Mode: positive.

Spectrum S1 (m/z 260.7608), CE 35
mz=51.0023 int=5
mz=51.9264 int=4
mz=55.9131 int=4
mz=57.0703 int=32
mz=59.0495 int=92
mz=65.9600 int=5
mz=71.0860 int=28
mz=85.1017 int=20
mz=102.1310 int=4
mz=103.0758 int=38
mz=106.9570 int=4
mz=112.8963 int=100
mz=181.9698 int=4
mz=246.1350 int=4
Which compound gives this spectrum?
No confident formula. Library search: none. The spectrum may be mixed. Eluted at 1358 s.

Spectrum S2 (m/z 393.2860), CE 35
mz=52.9069 int=5
mz=62.9008 int=6
mz=87.0485 int=6
mz=87.9977 int=6
mz=92.9408 int=5
mz=112.8963 int=57
mz=183.1089 int=6
mz=184.1158 int=6
mz=185.7997 int=6
mz=376.2610 int=100 <C21H34N3O3+ (NH3 lost)>
What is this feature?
[M+NH4]+ of C21H33N3O3; best candidate, uncertain: CC(C)(C)C(=O)Nc1cc(NC(=O)C(C)(C)C)cc(NC(=O)C(C)(C)C)c1. A better scan would help confirm this. Eluted at 1359 s.
Candidates for C21H33N3O3 [M+NH4]+, with the chance of each: CC(C)(C)C(=O)Nc1cc(NC(=O)C(C)(C)C)cc(NC(=O)C(C)(C)C)c1: 0.56 | something else: 0.44

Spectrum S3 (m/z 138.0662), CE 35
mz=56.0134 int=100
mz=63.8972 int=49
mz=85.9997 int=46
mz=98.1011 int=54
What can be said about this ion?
[M+H]+ of C6H7N3O; best candidate, uncertain: 3-methyl-4,5-dihydropyrrolo[3,4-d]imidazol-6-one, Cn1cnc2c1CNC2=O. Some main peaks are unassigned, so the spectrum may be mixed. Eluted at 1359 s.

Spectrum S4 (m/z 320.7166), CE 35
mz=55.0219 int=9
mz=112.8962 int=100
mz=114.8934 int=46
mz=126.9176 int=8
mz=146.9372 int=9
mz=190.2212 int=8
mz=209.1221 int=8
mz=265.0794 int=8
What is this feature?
Likely inorganic or metal-containing ion. Eluted at 1359 s.

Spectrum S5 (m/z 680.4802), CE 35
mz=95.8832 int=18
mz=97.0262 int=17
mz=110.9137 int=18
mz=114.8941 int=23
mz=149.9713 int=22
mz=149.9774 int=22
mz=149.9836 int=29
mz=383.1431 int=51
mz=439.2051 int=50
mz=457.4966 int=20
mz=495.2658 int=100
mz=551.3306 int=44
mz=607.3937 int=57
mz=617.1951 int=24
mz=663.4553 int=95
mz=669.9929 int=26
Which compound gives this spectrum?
C42H67NO4P+; most likely C42H63O4P as [M+NH4]+. No structure assigned. Eluted at 1359 s.

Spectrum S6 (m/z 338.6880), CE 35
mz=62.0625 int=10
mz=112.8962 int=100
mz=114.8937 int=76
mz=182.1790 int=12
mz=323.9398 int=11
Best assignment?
Likely inorganic or metal-containing ion. Eluted at 1360 s.

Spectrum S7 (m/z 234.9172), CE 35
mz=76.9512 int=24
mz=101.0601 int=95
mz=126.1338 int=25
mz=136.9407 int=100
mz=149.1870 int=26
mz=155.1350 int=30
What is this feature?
Precursor loses H3PO4 to 136.9407. No confident formula. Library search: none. The spectrum may be mixed. Eluted at 1360 s.

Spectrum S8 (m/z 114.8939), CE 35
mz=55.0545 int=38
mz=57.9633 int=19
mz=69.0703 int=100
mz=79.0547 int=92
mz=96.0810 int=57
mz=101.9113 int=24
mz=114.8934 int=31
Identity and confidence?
No confident formula. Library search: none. Eluted at 1360 s.

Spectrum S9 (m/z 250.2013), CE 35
mz=57.0339 int=100 <C3H5O+>
mz=59.0495 int=39 <C3H7O+>
mz=99.0808 int=11 <C6H11O+>
mz=142.9257 int=7
mz=160.1357 int=8
What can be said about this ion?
Best ion formula, uncertain: C12H28NO4+. Eluted at 1360 s.

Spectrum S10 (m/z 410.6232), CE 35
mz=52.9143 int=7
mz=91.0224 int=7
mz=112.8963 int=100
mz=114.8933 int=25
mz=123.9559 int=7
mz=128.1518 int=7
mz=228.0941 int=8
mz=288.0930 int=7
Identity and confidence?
Likely inorganic or metal-containing ion. Eluted at 1360 s.

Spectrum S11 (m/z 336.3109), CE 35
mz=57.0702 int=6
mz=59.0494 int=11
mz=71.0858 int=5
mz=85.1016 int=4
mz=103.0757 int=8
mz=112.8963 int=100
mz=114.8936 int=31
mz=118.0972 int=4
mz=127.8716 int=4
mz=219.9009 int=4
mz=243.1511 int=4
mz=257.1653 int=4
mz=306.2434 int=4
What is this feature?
Best ion formula, uncertain: C18H42NO4+. Some main peaks are unassigned, so the spectrum may be mixed. The spectrum may be mixed. Eluted at 1361 s.

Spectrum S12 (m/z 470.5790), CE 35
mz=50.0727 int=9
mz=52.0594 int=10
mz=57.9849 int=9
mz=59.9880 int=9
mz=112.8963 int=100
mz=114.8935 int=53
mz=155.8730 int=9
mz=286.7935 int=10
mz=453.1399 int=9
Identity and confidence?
Likely inorganic or metal-containing ion. Eluted at 1361 s.

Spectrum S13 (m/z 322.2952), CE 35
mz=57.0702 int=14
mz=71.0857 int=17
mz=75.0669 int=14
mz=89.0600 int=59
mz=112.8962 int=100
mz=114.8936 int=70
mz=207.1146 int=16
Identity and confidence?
Best ion formula, uncertain: C17H40NO4+. Some main peaks are unassigned, so the spectrum may be mixed. Eluted at 1361 s.

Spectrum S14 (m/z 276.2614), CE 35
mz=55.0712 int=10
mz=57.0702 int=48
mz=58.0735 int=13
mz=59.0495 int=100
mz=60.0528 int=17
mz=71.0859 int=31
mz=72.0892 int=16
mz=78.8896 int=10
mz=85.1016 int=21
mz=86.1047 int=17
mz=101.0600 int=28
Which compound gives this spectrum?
C16H35O3+; most likely C16H34O3 as [M+H]+. No structure assigned. What was isolated is the M+1 isotope of that ion. Eluted at 1362 s.

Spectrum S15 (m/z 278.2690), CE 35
mz=57.0703 int=34 <C4H9+>
mz=59.0496 int=100 <C3H7O+>
mz=71.0860 int=34 <C5H11+>
mz=80.0959 int=4
mz=85.1016 int=22 <C6H13+>
mz=103.0759 int=68 <C5H11O2+>
mz=121.0863 int=14 <C5H13O3+>
mz=149.0240 int=4
mz=168.1398 int=4
mz=197.8868 int=3
mz=219.0578 int=4
mz=242.8845 int=3
mz=266.8932 int=4
mz=272.7807 int=3
mz=274.6935 int=4
Annotation?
Tentatively 1-[2-(2-methoxyethoxy)ethoxy]decane, CCCCCCCCCCOCCOCCOC or a related isomer (C15H32O3, [M+NH4]+). Likely class: Organooxygen compounds. Eluted at 1362 s.
Candidates for C15H32O3 [M+NH4]+, with the chance of each: 1-[2-(2-methoxyethoxy)ethoxy]decane, CCCCCCCCCCOCCOCCOC: 0.52 | 2-(1-decoxypropan-2-yloxy)ethanol, CCCCCCCCCCOCC(C)OCCO: 0.04 | something else: 0.44

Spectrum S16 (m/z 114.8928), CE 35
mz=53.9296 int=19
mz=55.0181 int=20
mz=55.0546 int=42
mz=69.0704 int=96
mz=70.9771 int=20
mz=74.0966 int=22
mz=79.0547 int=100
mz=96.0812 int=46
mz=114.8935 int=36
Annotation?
No confident formula. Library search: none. Eluted at 1363 s.

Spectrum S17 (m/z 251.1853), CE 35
mz=57.0338 int=12 <C3H5O+>
mz=59.0496 int=100 <C3H7O+>
mz=74.9646 int=5
mz=139.1022 int=5
Which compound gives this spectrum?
[M+H]+ of C12H26O5; best candidate, uncertain: Tetrapropylene glycol, CC(O)COC(C)COC(C)COC(C)CO. Likely class: Organooxygen compounds. Eluted at 1363 s.
Candidates for C12H26O5 [M+H]+, with the chance of each: Tetrapropylene glycol, CC(O)COC(C)COC(C)COC(C)CO: 0.56 | CC(O)COC(C)COCC(C)OCC(C)O: 0.10 | CCC(O)OC(C)COCC(C)OC(O)CC: 0.06 | something else: 0.28

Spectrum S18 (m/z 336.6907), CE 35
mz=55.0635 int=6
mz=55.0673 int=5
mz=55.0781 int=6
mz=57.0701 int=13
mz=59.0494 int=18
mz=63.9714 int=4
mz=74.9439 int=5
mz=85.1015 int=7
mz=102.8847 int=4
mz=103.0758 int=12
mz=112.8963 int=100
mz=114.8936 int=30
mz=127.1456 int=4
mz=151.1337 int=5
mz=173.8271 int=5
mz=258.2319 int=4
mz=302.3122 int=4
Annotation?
Likely inorganic or metal-containing ion. Eluted at 1363 s.

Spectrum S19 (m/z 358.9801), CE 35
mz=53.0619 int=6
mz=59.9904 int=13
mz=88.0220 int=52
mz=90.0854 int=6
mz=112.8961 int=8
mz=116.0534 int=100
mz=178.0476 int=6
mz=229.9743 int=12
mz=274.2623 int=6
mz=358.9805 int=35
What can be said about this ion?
Reads as aluminium adduct ion (AlC15H8O7S+). Eluted at 1363 s.

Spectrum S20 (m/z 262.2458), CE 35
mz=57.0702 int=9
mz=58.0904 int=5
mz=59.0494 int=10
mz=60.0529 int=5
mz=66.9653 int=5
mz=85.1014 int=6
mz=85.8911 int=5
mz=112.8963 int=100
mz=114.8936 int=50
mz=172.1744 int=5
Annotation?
Composition C15H33O3+; not identified further. What was isolated is the M+1 isotope of that ion. Eluted at 1364 s.

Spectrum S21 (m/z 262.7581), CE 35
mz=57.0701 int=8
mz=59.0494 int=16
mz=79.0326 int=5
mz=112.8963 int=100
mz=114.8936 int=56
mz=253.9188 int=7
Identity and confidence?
No confident formula. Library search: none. The spectrum may be mixed. Eluted at 1364 s.

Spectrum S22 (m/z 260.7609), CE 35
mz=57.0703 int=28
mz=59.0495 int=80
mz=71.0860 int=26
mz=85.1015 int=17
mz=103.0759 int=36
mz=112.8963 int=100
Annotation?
No confident formula. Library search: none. The spectrum may be mixed. Eluted at 1364 s.

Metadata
Organism: Vibrio cholerae
Instrument: Thermo Fusion Orbitrap
Method: hilic pos
Strain: N16961 background
Material: bacterial cells
Sample: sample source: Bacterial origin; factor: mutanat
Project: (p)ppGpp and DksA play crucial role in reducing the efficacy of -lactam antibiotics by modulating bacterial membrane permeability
